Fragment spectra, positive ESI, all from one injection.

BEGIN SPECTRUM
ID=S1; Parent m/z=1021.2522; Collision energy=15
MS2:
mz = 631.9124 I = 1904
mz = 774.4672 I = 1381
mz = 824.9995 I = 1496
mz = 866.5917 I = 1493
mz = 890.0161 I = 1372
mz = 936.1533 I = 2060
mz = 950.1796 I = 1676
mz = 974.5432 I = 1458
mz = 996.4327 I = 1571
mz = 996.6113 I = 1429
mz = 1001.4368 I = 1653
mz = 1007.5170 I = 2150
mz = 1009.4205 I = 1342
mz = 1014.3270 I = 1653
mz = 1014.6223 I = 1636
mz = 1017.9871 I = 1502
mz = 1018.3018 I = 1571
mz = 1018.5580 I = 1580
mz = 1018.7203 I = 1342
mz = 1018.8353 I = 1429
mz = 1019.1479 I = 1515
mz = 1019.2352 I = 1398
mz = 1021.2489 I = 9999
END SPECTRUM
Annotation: Likely multiply charged ion. Another ion of the same compound would help confirm this. The spectrum may be mixed. Observed at 14.7 min.

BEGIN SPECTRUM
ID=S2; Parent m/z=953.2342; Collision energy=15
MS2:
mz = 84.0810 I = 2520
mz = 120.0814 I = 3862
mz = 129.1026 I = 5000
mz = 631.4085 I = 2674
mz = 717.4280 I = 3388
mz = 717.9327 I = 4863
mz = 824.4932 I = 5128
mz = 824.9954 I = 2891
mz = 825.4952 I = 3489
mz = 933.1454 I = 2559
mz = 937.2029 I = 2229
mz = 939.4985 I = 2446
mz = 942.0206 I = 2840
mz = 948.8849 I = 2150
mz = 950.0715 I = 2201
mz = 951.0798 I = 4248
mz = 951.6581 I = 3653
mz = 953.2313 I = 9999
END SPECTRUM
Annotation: Likely multiply charged ion. Another ion of the same compound would help confirm this. The spectrum may be mixed. Observed at 14.5 min.

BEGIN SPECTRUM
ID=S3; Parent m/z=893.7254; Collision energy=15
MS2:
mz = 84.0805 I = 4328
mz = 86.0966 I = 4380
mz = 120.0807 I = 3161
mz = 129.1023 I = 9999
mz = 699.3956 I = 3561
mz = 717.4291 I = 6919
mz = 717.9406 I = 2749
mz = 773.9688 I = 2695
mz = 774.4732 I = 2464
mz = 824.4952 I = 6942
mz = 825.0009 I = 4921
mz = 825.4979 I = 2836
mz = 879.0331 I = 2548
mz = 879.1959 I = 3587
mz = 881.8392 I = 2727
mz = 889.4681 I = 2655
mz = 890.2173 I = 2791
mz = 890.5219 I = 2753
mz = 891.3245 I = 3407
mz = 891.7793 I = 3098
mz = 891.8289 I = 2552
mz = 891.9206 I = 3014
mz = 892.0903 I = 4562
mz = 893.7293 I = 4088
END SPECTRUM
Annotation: Likely multiply charged ion. Another ion of the same compound would help confirm this. The spectrum may be mixed. Observed at 14.5 min.

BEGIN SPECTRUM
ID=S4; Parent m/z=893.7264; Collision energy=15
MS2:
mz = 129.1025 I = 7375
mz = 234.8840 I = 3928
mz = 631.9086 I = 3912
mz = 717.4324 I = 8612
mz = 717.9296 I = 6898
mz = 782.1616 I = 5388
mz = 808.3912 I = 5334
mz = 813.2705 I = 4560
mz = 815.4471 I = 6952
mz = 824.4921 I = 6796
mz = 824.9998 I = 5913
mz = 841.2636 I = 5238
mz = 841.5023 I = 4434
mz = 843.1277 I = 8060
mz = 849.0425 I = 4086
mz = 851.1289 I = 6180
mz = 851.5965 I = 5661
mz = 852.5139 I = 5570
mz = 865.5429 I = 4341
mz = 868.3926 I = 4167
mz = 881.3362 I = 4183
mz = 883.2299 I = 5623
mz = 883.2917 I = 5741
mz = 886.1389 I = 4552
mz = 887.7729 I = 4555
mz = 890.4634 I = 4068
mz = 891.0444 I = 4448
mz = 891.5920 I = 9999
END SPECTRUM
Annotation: Likely multiply charged ion. Another ion of the same compound would help confirm this. The spectrum may be mixed. Observed at 14.6 min.

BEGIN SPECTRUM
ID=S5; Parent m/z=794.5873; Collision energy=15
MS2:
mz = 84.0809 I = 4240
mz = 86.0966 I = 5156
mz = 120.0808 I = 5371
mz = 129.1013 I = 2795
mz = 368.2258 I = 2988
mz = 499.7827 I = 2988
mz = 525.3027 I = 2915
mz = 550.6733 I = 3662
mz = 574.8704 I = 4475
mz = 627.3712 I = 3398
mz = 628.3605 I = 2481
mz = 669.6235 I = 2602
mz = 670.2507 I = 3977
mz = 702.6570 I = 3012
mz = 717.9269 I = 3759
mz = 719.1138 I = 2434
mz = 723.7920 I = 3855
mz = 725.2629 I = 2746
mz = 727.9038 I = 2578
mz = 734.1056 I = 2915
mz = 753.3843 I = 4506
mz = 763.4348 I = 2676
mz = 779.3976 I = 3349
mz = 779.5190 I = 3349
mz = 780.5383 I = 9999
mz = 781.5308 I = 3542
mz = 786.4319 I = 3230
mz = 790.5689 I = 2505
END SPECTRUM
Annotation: Likely multiply charged ion. Another ion of the same compound would help confirm this. The spectrum may be mixed. Observed at 14.7 min.

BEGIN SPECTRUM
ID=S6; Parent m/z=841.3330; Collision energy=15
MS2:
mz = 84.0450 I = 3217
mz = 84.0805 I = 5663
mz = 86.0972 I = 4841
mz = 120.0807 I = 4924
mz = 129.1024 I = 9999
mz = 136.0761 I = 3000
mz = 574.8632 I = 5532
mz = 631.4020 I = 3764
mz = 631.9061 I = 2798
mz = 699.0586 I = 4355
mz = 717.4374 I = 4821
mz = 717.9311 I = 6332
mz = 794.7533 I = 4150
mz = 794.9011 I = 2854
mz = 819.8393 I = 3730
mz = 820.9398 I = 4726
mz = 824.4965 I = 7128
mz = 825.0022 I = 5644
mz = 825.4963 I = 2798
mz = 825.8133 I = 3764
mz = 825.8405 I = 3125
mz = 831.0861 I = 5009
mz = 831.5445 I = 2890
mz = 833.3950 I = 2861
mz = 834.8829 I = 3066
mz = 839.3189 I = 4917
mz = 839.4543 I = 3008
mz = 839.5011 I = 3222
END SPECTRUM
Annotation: Formula: undetermined. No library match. The spectrum may be mixed. Observed at 14.6 min.

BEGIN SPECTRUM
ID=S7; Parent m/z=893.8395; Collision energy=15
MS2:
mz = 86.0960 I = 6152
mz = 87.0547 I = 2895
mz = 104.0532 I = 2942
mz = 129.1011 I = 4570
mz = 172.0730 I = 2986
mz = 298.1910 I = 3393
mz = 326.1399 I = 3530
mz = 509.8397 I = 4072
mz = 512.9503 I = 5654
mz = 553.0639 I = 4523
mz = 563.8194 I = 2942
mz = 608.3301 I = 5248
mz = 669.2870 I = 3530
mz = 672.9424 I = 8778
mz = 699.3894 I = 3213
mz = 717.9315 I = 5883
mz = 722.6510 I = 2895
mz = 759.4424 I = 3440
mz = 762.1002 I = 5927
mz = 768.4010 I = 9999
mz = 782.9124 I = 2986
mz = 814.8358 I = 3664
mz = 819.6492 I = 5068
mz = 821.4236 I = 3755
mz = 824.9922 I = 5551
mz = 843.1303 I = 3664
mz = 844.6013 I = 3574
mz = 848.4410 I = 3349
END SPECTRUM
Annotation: Formula: undetermined. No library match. The spectrum may be mixed. Observed at 14.8 min.

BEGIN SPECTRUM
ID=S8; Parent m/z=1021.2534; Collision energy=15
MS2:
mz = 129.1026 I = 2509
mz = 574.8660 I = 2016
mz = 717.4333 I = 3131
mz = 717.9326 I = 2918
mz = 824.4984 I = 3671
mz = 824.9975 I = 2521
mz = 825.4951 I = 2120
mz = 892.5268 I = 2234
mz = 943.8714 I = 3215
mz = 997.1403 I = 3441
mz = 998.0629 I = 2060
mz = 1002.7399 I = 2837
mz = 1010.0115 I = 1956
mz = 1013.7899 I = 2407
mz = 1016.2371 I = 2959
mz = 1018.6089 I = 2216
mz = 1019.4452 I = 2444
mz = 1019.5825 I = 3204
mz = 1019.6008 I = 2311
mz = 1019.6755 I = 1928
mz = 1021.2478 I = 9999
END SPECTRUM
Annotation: Likely multiply charged ion. Another ion of the same compound would help confirm this. The spectrum may be mixed. Observed at 14.5 min.

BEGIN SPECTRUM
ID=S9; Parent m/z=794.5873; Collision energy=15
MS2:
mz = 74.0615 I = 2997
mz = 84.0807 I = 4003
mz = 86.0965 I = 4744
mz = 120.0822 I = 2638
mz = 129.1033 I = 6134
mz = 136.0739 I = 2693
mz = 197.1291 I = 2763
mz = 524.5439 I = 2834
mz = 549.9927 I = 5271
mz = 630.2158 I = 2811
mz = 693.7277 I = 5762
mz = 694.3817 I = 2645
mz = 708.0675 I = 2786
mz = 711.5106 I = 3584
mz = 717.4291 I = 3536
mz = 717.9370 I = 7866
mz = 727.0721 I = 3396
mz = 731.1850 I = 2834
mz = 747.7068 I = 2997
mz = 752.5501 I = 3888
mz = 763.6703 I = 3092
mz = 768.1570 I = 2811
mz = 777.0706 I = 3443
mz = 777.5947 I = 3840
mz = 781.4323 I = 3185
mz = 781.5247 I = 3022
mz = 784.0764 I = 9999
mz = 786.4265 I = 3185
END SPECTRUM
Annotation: Likely multiply charged ion. Another ion of the same compound would help confirm this. The spectrum may be mixed. Observed at 14.7 min.

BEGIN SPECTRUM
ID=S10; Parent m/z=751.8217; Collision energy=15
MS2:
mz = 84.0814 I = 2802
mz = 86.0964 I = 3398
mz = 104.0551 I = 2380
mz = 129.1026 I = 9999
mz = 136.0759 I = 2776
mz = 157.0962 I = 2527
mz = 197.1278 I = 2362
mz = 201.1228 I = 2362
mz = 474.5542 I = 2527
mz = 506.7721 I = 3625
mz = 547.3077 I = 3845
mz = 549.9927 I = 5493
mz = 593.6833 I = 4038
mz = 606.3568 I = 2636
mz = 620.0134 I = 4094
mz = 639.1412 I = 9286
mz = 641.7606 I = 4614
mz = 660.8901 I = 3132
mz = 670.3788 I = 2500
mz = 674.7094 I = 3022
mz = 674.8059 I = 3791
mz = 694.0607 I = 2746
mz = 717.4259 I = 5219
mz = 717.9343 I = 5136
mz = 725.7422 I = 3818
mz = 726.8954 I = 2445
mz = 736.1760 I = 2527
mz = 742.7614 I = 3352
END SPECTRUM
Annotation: Formula: undetermined. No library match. The spectrum may be mixed. Observed at 14.7 min.

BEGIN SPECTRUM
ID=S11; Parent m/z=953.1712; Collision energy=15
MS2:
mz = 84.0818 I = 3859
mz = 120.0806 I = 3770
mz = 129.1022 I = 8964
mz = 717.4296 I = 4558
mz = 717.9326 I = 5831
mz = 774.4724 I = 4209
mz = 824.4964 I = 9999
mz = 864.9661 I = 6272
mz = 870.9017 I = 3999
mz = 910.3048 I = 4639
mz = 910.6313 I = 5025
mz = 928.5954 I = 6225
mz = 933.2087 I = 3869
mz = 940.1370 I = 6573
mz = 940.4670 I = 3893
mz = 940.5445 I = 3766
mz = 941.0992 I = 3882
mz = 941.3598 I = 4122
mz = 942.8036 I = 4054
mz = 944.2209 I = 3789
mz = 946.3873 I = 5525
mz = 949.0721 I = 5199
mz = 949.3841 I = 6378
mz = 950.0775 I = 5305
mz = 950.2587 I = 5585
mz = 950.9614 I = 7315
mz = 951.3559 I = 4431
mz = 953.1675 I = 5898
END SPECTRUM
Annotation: Likely multiply charged ion. Another ion of the same compound would help confirm this. The spectrum may be mixed. Observed at 14.6 min.

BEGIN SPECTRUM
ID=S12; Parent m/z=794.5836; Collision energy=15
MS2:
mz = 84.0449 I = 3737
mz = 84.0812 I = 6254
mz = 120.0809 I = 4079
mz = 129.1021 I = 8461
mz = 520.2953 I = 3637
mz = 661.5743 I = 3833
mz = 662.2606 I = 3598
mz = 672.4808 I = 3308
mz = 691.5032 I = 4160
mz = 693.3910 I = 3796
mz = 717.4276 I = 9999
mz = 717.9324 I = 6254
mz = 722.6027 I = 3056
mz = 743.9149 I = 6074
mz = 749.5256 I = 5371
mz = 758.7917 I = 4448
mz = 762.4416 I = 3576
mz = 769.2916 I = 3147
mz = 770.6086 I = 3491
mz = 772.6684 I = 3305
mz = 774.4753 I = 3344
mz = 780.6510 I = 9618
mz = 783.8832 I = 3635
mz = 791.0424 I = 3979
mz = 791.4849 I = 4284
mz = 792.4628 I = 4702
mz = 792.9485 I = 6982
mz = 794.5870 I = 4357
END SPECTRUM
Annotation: Likely multiply charged ion. Another ion of the same compound would help confirm this. The spectrum may be mixed. Observed at 14.7 min.

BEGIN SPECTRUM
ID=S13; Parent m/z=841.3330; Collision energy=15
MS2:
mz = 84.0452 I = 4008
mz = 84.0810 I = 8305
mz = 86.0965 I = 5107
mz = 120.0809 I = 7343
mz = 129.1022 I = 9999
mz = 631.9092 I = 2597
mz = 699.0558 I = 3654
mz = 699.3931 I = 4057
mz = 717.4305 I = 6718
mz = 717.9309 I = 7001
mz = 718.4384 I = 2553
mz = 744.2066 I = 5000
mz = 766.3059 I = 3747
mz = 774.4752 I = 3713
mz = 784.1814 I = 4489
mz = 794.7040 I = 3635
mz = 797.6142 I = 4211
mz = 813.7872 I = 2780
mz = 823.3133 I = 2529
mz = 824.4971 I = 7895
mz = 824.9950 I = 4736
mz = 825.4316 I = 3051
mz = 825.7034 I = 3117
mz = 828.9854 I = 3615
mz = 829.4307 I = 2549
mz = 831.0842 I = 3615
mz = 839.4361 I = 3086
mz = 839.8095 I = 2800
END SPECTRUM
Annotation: Precursor loses C2H5NO2 to 766.3059. Formula: undetermined. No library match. The spectrum may be mixed. Observed at 14.6 min.

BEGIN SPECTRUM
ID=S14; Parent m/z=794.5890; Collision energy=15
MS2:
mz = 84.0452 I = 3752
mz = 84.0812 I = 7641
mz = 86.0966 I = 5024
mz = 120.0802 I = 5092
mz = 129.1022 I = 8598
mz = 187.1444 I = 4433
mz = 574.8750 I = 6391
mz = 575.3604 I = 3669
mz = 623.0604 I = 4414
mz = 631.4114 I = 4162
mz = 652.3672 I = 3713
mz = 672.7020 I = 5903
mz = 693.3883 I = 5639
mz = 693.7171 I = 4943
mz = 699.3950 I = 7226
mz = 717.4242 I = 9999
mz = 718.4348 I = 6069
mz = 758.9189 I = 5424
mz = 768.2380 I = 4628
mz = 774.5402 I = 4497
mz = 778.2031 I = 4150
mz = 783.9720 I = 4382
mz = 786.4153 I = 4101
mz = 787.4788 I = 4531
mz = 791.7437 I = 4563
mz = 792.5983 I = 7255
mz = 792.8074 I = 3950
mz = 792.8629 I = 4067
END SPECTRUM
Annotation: Likely multiply charged ion. Another ion of the same compound would help confirm this. The spectrum may be mixed. Observed at 14.7 min.

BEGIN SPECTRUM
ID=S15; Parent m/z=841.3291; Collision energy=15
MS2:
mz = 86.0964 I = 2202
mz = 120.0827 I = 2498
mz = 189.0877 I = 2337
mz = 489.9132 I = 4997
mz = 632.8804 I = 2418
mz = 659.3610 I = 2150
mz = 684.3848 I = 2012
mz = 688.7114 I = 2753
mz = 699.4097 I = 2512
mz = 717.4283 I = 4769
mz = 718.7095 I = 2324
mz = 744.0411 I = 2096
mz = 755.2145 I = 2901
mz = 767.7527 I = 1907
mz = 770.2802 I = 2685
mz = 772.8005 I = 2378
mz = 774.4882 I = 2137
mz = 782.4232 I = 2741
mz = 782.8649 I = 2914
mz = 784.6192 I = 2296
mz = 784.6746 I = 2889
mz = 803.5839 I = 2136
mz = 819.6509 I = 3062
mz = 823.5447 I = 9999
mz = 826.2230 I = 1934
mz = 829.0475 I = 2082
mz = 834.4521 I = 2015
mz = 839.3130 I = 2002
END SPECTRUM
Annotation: Formula: undetermined. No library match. The spectrum may be mixed. Observed at 14.7 min.

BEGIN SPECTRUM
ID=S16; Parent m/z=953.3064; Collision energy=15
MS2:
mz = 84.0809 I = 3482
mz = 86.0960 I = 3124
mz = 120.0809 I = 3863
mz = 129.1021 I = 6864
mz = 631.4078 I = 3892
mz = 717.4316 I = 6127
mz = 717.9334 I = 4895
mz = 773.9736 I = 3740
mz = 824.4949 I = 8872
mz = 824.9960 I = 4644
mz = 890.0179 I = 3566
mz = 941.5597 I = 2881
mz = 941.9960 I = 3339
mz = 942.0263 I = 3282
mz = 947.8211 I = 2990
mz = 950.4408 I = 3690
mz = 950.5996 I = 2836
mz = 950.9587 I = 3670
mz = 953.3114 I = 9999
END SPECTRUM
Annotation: Likely multiply charged ion. Another ion of the same compound would help confirm this. The spectrum may be mixed. Observed at 14.5 min.

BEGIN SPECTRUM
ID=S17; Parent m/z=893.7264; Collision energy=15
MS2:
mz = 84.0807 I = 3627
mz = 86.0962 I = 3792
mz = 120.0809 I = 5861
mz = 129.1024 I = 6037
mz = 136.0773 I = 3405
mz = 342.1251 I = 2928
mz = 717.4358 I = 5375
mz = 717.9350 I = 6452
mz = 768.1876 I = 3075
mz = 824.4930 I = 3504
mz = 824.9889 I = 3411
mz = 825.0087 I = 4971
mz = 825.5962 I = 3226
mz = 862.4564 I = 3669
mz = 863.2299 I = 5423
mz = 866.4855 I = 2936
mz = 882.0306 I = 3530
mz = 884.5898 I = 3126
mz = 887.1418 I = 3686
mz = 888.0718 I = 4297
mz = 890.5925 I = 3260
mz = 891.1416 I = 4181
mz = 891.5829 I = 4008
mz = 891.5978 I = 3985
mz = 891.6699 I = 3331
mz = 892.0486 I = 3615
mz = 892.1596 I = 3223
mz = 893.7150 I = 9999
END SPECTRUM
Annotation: Likely multiply charged ion. Another ion of the same compound would help confirm this. The spectrum may be mixed. Observed at 14.7 min.

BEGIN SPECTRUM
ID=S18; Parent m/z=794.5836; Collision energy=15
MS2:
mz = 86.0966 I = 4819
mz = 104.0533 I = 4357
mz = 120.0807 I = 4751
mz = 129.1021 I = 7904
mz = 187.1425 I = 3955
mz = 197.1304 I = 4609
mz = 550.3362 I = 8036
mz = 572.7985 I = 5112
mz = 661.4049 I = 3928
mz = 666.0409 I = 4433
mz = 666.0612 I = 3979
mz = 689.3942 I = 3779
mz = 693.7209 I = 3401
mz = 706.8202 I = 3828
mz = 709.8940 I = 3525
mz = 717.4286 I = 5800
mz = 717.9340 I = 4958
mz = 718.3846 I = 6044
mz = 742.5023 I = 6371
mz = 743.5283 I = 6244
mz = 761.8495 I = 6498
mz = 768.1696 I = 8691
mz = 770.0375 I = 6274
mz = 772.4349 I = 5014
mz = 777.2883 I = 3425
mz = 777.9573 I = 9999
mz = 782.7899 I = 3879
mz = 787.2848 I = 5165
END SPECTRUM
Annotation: Likely multiply charged ion. Another ion of the same compound would help confirm this. The spectrum may be mixed. Observed at 14.7 min.

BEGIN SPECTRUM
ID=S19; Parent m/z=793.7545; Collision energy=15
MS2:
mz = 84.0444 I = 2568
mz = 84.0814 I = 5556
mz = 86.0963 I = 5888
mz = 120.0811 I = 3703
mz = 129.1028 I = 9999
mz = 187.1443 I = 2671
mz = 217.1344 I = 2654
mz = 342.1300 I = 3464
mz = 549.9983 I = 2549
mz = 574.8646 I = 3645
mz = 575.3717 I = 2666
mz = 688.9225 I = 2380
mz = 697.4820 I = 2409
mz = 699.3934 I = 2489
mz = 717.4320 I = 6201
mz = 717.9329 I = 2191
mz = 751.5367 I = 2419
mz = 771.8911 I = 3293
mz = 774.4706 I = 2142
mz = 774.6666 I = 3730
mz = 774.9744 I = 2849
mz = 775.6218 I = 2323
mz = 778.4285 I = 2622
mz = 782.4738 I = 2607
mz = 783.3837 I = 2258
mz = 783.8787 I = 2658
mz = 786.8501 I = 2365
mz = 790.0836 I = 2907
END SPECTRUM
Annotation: Formula: undetermined. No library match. The spectrum may be mixed. Observed at 14.6 min.

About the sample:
Acquired on: Waters SYNAPT G2-S
